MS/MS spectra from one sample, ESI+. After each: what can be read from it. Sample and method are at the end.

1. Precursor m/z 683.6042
115.022:35[C5H7OS+] 133.033:1 143.017:100[C6H7O2S+] 143.038:1 161.027:9[C6H9O3S+] 179.038:1 683.611:4[precursor]
Call: Tentative composition C42H83O4S+. RT = 1633 s

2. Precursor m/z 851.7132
543.543:2 545.537:2 547.574:8 548.605:1 549.570:7 550.638:1 569.530:70[C37H70NaO2+] 570.555:14 571.544:54[C37H72NaO2+] 572.534:9 573.549:5 575.571:13 576.580:2 577.595:2 583.598:1 595.524:42 596.559:8 597.549:100[C37H73O5+] 598.519:17 599.558:3 601.580:4[C37H77O5+] 603.602:1 623.545:37[C42H71O3+] 624.573:7 625.560:6[C42H73O3+] 626.607:1 833.844:1
Call: Ion C53H96NaO6+, likely [M+Na]+ of C53H96O6; structure open. A better scan would help confirm this. RT = 1645 s

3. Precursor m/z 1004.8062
799.825:1 821.837:24[C54H109O4+] 945.808:100[C57H111NaO6P+ loss of CHNO2] 946.480:42
Call: Ion C58H112NNaO8P+, likely [M+Na]+ of C58H112NO8P; structure open. Likely class: Glycerophospholipids. A better scan would help confirm this. RT = 1635 s

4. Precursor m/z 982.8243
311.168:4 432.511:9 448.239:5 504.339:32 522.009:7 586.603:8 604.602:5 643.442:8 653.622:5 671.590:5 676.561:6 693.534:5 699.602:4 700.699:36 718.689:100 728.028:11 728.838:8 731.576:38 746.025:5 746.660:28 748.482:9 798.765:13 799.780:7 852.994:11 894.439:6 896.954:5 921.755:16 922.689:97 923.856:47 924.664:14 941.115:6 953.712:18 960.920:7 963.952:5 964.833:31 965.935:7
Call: Tentative composition C58H113NO8P+. This ion alone may not settle the call. RT = 1640 s

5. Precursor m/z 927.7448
351.259:16 577.584:12 599.556:95 623.549:5 643.542:6 645.533:80 649.560:7[C44H73O3+] 671.561:100[C41H76NaO5+] 673.538:4
Call: Tentative composition C59H100NaO6+. RT = 1654 s

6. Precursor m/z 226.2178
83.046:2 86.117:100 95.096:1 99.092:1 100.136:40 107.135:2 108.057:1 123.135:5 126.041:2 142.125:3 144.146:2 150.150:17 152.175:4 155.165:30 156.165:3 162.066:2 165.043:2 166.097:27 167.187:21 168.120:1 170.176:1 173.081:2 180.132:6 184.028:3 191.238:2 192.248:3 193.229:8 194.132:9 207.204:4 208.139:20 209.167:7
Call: Tentative composition C14H28NO+. A better scan would help confirm this. Much of the strong signal is not assigned to this ion. RT = 1659 s

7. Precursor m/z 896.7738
227.156:1 293.173:4 311.170:7 313.248:3 367.315:1 551.475:100[C37H61NO2+•] 595.471:1 623.467:25 651.618:2 879.686:31
Call: Tentative composition C57H102NO6+. RT = 1653 s

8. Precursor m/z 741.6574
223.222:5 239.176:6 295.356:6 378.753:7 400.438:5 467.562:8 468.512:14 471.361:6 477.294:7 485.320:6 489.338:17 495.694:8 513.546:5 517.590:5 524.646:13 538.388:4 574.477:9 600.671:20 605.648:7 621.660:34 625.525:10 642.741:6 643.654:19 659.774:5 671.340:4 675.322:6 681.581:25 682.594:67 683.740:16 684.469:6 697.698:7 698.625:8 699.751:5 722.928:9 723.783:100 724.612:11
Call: Tentative composition C44H89N2O4S+. This ion alone may not settle the call. RT = 1634 s

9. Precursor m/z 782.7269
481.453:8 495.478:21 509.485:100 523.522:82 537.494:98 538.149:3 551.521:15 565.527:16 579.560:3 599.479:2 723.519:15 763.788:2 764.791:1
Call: The ion is C48H96NO6+. RT = 1657 s

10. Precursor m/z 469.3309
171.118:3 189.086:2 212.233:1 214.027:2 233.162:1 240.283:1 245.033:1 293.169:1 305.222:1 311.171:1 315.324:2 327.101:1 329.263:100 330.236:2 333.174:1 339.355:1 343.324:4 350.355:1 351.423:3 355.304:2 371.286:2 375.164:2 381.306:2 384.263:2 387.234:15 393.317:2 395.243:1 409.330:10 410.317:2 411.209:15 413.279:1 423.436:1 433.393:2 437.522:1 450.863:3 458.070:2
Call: Tentative composition C28H46NaO4+. A better scan would help confirm this. RT = 1649 s

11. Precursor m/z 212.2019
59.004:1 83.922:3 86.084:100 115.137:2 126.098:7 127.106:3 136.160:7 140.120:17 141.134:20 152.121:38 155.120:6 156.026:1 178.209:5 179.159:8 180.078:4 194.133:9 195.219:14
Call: Tentative composition C13H26NO+. Much of the strong signal is not assigned to this ion. RT = 1657 s

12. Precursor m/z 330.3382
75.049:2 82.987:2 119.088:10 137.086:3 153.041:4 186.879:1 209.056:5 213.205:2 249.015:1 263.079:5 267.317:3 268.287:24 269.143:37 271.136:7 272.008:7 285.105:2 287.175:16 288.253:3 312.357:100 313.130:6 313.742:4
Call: Tentative composition C20H44NO2+. Much of the strong signal is not assigned to this ion. RT = 1647 s

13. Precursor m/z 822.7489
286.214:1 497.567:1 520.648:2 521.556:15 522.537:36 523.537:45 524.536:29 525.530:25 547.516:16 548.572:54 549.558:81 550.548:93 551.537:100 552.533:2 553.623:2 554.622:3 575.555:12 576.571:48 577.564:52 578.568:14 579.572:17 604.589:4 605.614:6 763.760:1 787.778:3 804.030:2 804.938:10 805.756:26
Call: Tentative composition C51H98NO6+. What was isolated is the M+2 isotope of that ion. RT = 1644 s

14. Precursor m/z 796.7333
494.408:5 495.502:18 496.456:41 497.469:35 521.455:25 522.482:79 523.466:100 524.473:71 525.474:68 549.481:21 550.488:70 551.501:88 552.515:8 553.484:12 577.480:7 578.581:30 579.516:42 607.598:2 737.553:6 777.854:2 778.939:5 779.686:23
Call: Tentative composition C49H96NO6+. What was isolated is the M+2 isotope of that ion. RT = 1643 s

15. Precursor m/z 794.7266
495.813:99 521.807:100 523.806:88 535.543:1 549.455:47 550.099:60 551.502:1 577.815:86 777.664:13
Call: Tentative composition C49H96NO6+. Much of the strong signal is not assigned to this ion. RT = 1637 s

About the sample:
Source: Homo sapiens
MS platform: LTQ Orbitrap Velos
Material: cells
Treatment: viral protein S plasmid
Strain: HEK293T
Time: 48 h
Project: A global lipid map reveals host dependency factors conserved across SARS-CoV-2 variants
